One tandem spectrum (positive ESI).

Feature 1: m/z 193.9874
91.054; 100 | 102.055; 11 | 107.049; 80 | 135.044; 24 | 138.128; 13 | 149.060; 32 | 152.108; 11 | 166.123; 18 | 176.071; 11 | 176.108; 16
No formula scored well. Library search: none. Elutes at 6.9 min.

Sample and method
MS platform: Q Exactive HF
Study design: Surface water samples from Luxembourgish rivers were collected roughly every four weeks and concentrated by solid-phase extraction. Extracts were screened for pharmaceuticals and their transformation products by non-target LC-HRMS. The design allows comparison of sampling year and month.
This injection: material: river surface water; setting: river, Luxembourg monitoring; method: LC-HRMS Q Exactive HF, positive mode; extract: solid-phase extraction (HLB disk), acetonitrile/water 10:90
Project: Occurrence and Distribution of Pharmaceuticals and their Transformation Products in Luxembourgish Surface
